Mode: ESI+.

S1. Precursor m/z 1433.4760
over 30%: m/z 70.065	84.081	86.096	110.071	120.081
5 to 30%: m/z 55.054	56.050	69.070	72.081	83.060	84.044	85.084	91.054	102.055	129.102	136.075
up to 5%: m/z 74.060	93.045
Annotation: Low-mass fragments fit 136.075 C8H10NO+, 129.102 C6H13N2O+, 120.081 C8H10N+, 110.071 C5H8N3+, 102.055 C4H8NO2+, 91.054 C7H7+, 86.096 C5H12N+, 84.081 C5H10N+, 84.044 C4H6NO+, 83.060 C4H7N2+, 72.081 C4H10N+, 70.065 C4H8N+, 69.070 C5H9+, 56.050 C3H6N+, 55.054 C4H7+. RT 5.0 min.

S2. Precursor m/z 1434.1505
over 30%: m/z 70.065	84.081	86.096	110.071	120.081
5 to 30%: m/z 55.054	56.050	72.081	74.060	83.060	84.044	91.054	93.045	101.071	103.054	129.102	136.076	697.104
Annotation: Low-mass fragments fit 136.076 C8H10NO+, 129.102 C6H13N2O+, 120.081 C8H10N+, 110.071 C5H8N3+, 103.054 C8H7+, 101.071 C4H9N2O+, 93.045 C5H5N2+, 91.054 C7H7+, 86.096 C5H12N+, 84.081 C5H10N+, 84.044 C4H6NO+, 83.060 C4H7N2+, 74.060 C3H8NO+, 72.081 C4H10N+, 70.065 C4H8N+, 56.050 C3H6N+, 55.054 C4H7+. RT 5.0 min.

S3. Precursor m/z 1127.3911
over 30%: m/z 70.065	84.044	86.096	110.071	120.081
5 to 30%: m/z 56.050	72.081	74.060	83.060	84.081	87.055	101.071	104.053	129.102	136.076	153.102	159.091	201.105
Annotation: Low-mass fragments fit 159.091 C10H11N2+, 153.102 C8H13N2O+, 136.076 C8H10NO+, 129.102 C6H13N2O+, 120.081 C8H10N+, 110.071 C5H8N3+, 101.071 C4H9N2O+, 87.055 C3H7N2O+, 86.096 C5H12N+, 84.081 C5H10N+, 84.044 C4H6NO+, 83.060 C4H7N2+, 74.060 C3H8NO+, 72.081 C4H10N+, 70.065 C4H8N+, 56.050 C3H6N+. RT 5.0 min.

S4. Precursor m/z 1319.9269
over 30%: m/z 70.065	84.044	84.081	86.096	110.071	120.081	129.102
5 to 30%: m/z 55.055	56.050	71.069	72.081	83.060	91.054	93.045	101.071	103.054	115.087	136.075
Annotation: Low-mass fragments fit 136.075 C8H10NO+, 129.102 C6H13N2O+, 120.081 C8H10N+, 115.087 C5H11N2O+, 110.071 C5H8N3+, 103.054 C8H7+, 101.071 C4H9N2O+, 93.045 C5H5N2+, 91.054 C7H7+, 86.096 C5H12N+, 84.081 C5H10N+, 84.044 C4H6NO+, 83.060 C4H7N2+, 72.081 C4H10N+, 70.065 C4H8N+, 56.050 C3H6N+, 55.055 C4H7+. RT 5.0 min.

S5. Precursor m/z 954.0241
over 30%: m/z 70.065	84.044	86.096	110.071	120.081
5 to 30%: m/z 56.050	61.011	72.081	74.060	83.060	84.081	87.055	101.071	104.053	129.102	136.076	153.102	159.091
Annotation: Low-mass fragments fit 159.091 C10H11N2+, 153.102 C8H13N2O+, 136.076 C8H10NO+, 129.102 C6H13N2O+, 120.081 C8H10N+, 110.071 C5H8N3+, 101.071 C4H9N2O+, 87.055 C3H7N2O+, 86.096 C5H12N+, 84.081 C5H10N+, 84.044 C4H6NO+, 83.060 C4H7N2+, 74.060 C3H8NO+, 72.081 C4H10N+, 70.065 C4H8N+, 56.050 C3H6N+. RT 5.0 min.

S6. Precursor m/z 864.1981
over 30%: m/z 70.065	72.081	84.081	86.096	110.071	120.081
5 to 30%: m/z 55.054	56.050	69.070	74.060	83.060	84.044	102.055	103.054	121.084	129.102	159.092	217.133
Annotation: Low-mass fragments fit 159.092 C10H11N2+, 129.102 C6H13N2O+, 120.081 C8H10N+, 110.071 C5H8N3+, 103.054 C8H7+, 102.055 C4H8NO2+, 86.096 C5H12N+, 84.081 C5H10N+, 84.044 C4H6NO+, 83.060 C4H7N2+, 74.060 C3H8NO+, 72.081 C4H10N+, 70.065 C4H8N+, 69.070 C5H9+, 56.050 C3H6N+, 55.054 C4H7+. RT 5.0 min.

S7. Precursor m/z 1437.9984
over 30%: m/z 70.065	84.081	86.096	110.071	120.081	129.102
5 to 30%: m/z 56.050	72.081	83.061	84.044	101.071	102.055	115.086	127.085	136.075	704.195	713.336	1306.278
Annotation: Low-mass fragments fit 136.075 C8H10NO+, 129.102 C6H13N2O+, 120.081 C8H10N+, 115.086 C5H11N2O+, 110.071 C5H8N3+, 102.055 C4H8NO2+, 101.071 C4H9N2O+, 86.096 C5H12N+, 84.081 C5H10N+, 84.044 C4H6NO+, 83.061 C4H7N2+, 72.081 C4H10N+, 70.065 C4H8N+, 56.050 C3H6N+. RT 5.0 min.

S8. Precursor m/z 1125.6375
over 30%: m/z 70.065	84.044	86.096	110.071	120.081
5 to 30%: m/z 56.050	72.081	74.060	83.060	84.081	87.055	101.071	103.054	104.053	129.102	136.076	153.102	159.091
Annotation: Low-mass fragments fit 159.091 C10H11N2+, 153.102 C8H13N2O+, 136.076 C8H10NO+, 129.102 C6H13N2O+, 120.081 C8H10N+, 110.071 C5H8N3+, 103.054 C8H7+, 101.071 C4H9N2O+, 87.055 C3H7N2O+, 86.096 C5H12N+, 84.081 C5H10N+, 84.044 C4H6NO+, 83.060 C4H7N2+, 74.060 C3H8NO+, 72.081 C4H10N+, 70.065 C4H8N+, 56.050 C3H6N+. RT 5.1 min.

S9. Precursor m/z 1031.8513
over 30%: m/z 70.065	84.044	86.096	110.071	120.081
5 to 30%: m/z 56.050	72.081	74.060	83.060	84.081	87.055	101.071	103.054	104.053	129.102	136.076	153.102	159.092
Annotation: Low-mass fragments fit 159.092 C10H11N2+, 153.102 C8H13N2O+, 136.076 C8H10NO+, 129.102 C6H13N2O+, 120.081 C8H10N+, 110.071 C5H8N3+, 103.054 C8H7+, 101.071 C4H9N2O+, 87.055 C3H7N2O+, 86.096 C5H12N+, 84.081 C5H10N+, 84.044 C4H6NO+, 83.060 C4H7N2+, 74.060 C3H8NO+, 72.081 C4H10N+, 70.065 C4H8N+, 56.050 C3H6N+. RT 5.1 min.

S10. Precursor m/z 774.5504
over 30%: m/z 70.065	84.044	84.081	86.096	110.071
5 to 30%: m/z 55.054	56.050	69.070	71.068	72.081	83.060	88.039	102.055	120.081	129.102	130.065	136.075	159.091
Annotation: Low-mass fragments fit 159.091 C10H11N2+, 136.075 C8H10NO+, 130.065 C9H8N+, 129.102 C6H13N2O+, 120.081 C8H10N+, 110.071 C5H8N3+, 102.055 C4H8NO2+, 88.039 C3H6NO2+, 86.096 C5H12N+, 84.081 C5H10N+, 84.044 C4H6NO+, 83.060 C4H7N2+, 72.081 C4H10N+, 70.065 C4H8N+, 69.070 C5H9+, 56.050 C3H6N+, 55.054 C4H7+. RT 5.1 min.

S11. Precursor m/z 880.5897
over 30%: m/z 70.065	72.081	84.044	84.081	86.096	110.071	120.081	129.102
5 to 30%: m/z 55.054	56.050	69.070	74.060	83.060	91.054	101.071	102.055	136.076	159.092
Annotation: Low-mass fragments fit 159.092 C10H11N2+, 136.076 C8H10NO+, 129.102 C6H13N2O+, 120.081 C8H10N+, 110.071 C5H8N3+, 102.055 C4H8NO2+, 101.071 C4H9N2O+, 91.054 C7H7+, 86.096 C5H12N+, 84.081 C5H10N+, 84.044 C4H6NO+, 83.060 C4H7N2+, 74.060 C3H8NO+, 72.081 C4H10N+, 70.065 C4H8N+, 69.070 C5H9+, 56.050 C3H6N+, 55.054 C4H7+. RT 5.1 min.

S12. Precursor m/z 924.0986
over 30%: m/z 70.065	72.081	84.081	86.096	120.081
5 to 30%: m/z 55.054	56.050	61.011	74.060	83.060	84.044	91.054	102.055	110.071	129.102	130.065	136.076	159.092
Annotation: Low-mass fragments fit 159.092 C10H11N2+, 136.076 C8H10NO+, 130.065 C9H8N+, 129.102 C6H13N2O+, 120.081 C8H10N+, 110.071 C5H8N3+, 102.055 C4H8NO2+, 91.054 C7H7+, 86.096 C5H12N+, 84.081 C5H10N+, 84.044 C4H6NO+, 83.060 C4H7N2+, 74.060 C3H8NO+, 72.081 C4H10N+, 70.065 C4H8N+, 56.050 C3H6N+, 55.054 C4H7+. RT 5.1 min.

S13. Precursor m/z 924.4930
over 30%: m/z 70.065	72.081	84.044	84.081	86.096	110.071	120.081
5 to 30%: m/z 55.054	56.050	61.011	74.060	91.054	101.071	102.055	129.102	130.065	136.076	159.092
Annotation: Low-mass fragments fit 159.092 C10H11N2+, 136.076 C8H10NO+, 130.065 C9H8N+, 129.102 C6H13N2O+, 120.081 C8H10N+, 110.071 C5H8N3+, 102.055 C4H8NO2+, 101.071 C4H9N2O+, 91.054 C7H7+, 86.096 C5H12N+, 84.081 C5H10N+, 84.044 C4H6NO+, 74.060 C3H8NO+, 72.081 C4H10N+, 70.065 C4H8N+, 56.050 C3H6N+, 55.054 C4H7+. RT 5.1 min.

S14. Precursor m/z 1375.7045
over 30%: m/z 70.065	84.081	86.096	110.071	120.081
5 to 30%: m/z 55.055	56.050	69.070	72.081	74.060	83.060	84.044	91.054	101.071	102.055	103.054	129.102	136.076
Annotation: Low-mass fragments fit 136.076 C8H10NO+, 129.102 C6H13N2O+, 120.081 C8H10N+, 110.071 C5H8N3+, 103.054 C8H7+, 102.055 C4H8NO2+, 101.071 C4H9N2O+, 91.054 C7H7+, 86.096 C5H12N+, 84.081 C5H10N+, 84.044 C4H6NO+, 83.060 C4H7N2+, 74.060 C3H8NO+, 72.081 C4H10N+, 70.065 C4H8N+, 69.070 C5H9+, 56.050 C3H6N+, 55.055 C4H7+. RT 5.1 min.

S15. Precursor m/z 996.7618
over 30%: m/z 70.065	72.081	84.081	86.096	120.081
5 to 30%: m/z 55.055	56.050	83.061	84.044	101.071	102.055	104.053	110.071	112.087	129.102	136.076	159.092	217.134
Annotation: Low-mass fragments fit 136.076 C8H10NO+, 129.102 C6H13N2O+, 120.081 C8H10N+, 110.071 C5H8N3+, 102.055 C4H8NO2+, 101.071 C4H9N2O+, 86.096 C5H12N+, 84.081 C5H10N+, 84.044 C4H6NO+, 83.061 C4H7N2+, 72.081 C4H10N+, 70.065 C4H8N+, 56.050 C3H6N+, 55.055 C4H7+. RT 5.1 min.

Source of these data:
Source: Mus musculus
Acquired on: Q Exactive
Genotype: Baat knockout
Material: kidney
Extract: 70% methanol
Dataset: BAAT knockout mouse metabolome
